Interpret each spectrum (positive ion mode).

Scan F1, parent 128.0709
55.0184 6 C3H3O+
55.0548 49 C4H7+
57.0340 8 C3H5O+
68.9826 7
69.0339 10 C4H5O+
69.0703 24 C5H9+
71.0495 13 C4H7O+
78.9972 9
81.0337 6 C5H5O+
81.0700 10
82.0140 10
82.0653 90 C5H8N+
83.0492 23 C5H7O+
83.0857 32
84.0446 41 C4H6NO+
84.0809 13 C5H10N+
86.0065 10
86.0602 8 C4H8NO+
86.0966 10
86.9929 15
87.0806 8
88.9526 8
97.0077 24
100.0244 26
100.0757 18 C5H10NO+
101.0598 9 C5H9O2+
101.1075 9
105.0034 23
109.0286 8
110.0604 25 C6H8NO+
111.0443 9 C6H7O2+
111.0806 8
111.9686 9
118.0352 7
120.0238 7
128.0709 100 precursor
What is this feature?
Likely formula C6H9NO2 ([M+H]+, ion C6H10NO2+). Elutes at 2.4 min.
Structure candidates for C6H11NO3 [M+H-H2O]+, most likely first: Allysine, NC(CCCC=O)C(=O)O, p=0.10; 5-oxo-norleucine, CC(=O)CCC(N)C(=O)O, p=0.05; other, p=0.85

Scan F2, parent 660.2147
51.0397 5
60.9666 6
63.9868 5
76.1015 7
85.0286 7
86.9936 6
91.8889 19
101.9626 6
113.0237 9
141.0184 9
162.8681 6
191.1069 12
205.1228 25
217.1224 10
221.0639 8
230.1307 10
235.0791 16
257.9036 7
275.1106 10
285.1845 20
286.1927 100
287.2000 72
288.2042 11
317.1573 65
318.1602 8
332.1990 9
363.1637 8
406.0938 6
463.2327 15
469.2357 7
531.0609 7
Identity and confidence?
Low-mass fragments fit 141.0184 C6H5O4+, 113.0237 C5H5O3+, 85.0286 C4H5O2+. Elutes at 3.3 min.

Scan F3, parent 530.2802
59.0496 8 C3H7O+
73.0651 5 C4H9O+
76.0396 16 C2H6NO2+
81.0700 5 C6H9+
85.0649 4
87.0441 4 C4H7O2+
89.0598 12 C4H9O2+
95.0856 9 C7H11+
101.0599 4
107.0856 7 C8H11+
109.1014 5 C8H13+
117.0911 5 C6H13O2+
119.0858 3
121.1014 8 C9H13+
131.0858 3
133.0862 6 C6H13O3+
133.1014 3
135.1171 7 C10H15+
141.0187 14 C6H5O4+
147.1170 10 C11H15+
149.1327 9 C11H17+
159.1170 5 C12H15+
161.1325 12 C12H17+
173.1327 4
175.1485 8 C13H19+
201.1640 6 C15H21+
211.1482 5 C16H19+
215.1797 5 C16H23+
257.2264 100 C19H29+
258.2299 20
283.2420 8 C21H31+
301.2518 4
321.2581 7 C24H33+
339.2684 13 C24H35O+
414.3000 22
415.3042 5
Annotation?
Best ion formula, uncertain: C26H44NO8S+. This spectrum alone may not be enough to confirm it. Elutes at 3.8 min.
Structure candidates for C26H43NO8S [M+H]+, most likely first: glycodeoxycholic acid 3-sulfate, CC(CCC(=O)NCC(=O)O)C1CCC2C3CCC4CC(OS(=O)(=O)O)CCC4(C)C3CC(O)C12C, p=0.18; CC(CCC(=O)NCC(=O)O)C1CCC2C3C(O)CC4CC(OS(=O)(=O)O)CCC4(C)C3CCC12C, p=0.03; other, p=0.79

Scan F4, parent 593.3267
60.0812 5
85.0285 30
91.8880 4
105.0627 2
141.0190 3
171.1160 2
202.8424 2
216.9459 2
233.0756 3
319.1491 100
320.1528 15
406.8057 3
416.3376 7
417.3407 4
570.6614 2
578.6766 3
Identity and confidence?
Low-mass fragments fit 85.0285 C4H5O2+, 60.0812 C3H10N+. Possible markers: 85.0285 (the acylcarnitine marker). Elutes at 3.9 min.

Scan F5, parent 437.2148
89.0596 6 C4H9O2+
90.0819 6
91.8895 11
125.0964 13 C8H13O+
140.0824 10
147.8974 6
187.9826 6
189.1125 8 C9H17O4+
209.0787 99 C9H14NaO4+
210.0825 10
229.1439 27 C12H21O4+
249.1097 11 C12H18NaO4+
284.7013 6
358.6528 8
437.2149 100 precursor
Best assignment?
Best ion formula, uncertain: C21H34NaO8+. Elutes at 4.4 min.

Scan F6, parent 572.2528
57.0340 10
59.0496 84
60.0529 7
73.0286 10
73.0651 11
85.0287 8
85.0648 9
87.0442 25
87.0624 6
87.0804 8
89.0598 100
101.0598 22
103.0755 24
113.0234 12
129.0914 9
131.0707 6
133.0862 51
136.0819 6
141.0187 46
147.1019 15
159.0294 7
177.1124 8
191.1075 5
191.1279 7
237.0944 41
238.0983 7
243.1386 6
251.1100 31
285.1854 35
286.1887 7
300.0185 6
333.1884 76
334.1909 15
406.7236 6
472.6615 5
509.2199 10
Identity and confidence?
Low-mass fragments fit 159.0294 C6H7O5+, 147.1019 C7H15O3+, 141.0187 C6H5O4+, 133.0862 C6H13O3+, 131.0707 C6H11O3+, 129.0914 C7H13O2+, 113.0234 C5H5O3+, 103.0755 C5H11O2+, 101.0598 C5H9O2+, 89.0598 C4H9O2+, 87.0804 C5H11O+, 87.0442 C4H7O2+, 85.0648 C5H9O+, 85.0287 C4H5O2+, 73.0651 C4H9O+, 73.0286 C3H5O2+, 59.0496 C3H7O+, 57.0340 C3H5O+. Possible markers: 133.0862 (polyethylene glycol unit), 89.0598 (polyethylene glycol unit). Candidate ion formulas, none certain: C27H42NO10S+ (score 0.37, explains 96%). Elutes at 4.7 min.

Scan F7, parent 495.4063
55.0548 36 C4H7+
57.0704 58 C4H9+
67.0546 39 C5H7+
69.0703 80 C5H9+
71.0858 42 C5H11+
79.0545 21 C6H7+
81.0701 100 C6H9+
83.0857 80 C6H11+
85.0285 23 C4H5O2+
85.1013 23 C6H13+
93.0699 41 C7H9+
95.0857 86 C7H11+
97.0650 21 C6H9O+
97.1014 75 C7H13+
105.0701 30 C8H9+
107.0857 47 C8H11+
109.1015 54 C8H13+
111.1171 26 C8H15+
119.0859 33 C9H11+
121.1015 59 C9H13+
123.1173 31 C9H15+
133.1016 29 C10H13+
135.1172 65 C10H15+
145.1015 20 C11H13+
147.1171 34 C11H15+
149.1328 29 C11H17+
159.1171 22 C12H15+
161.1325 29 C12H17+
175.1483 35 C13H19+
317.2480 32
318.2511 22
417.3724 24 C28H49O2+
441.3722 56 C30H49O2+
442.3764 28
459.3840 20 C30H51O3+
477.3943 28 C30H53O4+
What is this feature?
Likely formula C30H54O5 ([M+H]+, ion C30H55O5+). Elutes at 7.1 min.

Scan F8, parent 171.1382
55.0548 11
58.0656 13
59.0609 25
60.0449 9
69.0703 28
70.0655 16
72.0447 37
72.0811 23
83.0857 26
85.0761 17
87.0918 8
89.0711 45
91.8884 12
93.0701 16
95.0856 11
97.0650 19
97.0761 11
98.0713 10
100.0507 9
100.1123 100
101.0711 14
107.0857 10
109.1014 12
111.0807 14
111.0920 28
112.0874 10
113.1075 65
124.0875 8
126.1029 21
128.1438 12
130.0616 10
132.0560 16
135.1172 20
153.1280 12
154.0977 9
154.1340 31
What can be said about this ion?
Precursor loses H2O to 153.1280, 2 H2O to 135.1172. Low-mass fragments fit 154.1340 C8H16N3+, 153.1280 C10H17O+, 126.1029 C6H12N3+, 113.1075 C6H13N2+, 112.0874 C5H10N3+, 111.0920 C6H11N2+, 111.0807 C7H11O+, 109.1014 C8H13+, 101.0711 C4H9N2O+, 100.1123 C6H14N+, 100.0507 C3H6N3O+, 98.0713 C4H8N3+, 97.0761 C5H9N2+, 97.0650 C6H9O+, 95.0856 C7H11+, 83.0857 C6H11+, 69.0703 C5H9+, 55.0548 C4H7+. Elutes at 7.1 min.

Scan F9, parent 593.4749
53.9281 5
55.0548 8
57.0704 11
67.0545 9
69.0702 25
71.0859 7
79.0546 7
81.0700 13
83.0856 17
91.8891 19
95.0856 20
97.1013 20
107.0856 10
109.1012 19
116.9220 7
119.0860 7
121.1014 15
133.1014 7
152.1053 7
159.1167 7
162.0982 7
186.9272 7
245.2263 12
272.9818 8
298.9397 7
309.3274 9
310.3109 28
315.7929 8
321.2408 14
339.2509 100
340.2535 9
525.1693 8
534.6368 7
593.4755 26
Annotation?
Low-mass fragments fit 159.1167 C12H15+, 133.1014 C10H13+, 121.1014 C9H13+, 119.0860 C9H11+, 109.1012 C8H13+, 107.0856 C8H11+, 97.1013 C7H13+, 95.0856 C7H11+, 83.0856 C6H11+, 81.0700 C6H9+, 79.0546 C6H7+, 71.0859 C5H11+, 69.0702 C5H9+, 67.0545 C5H7+, 57.0704 C4H9+, 55.0548 C4H7+. Elutes at 7.8 min.

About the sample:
Source: Homo sapiens
Acquired on: Q Exactive
Study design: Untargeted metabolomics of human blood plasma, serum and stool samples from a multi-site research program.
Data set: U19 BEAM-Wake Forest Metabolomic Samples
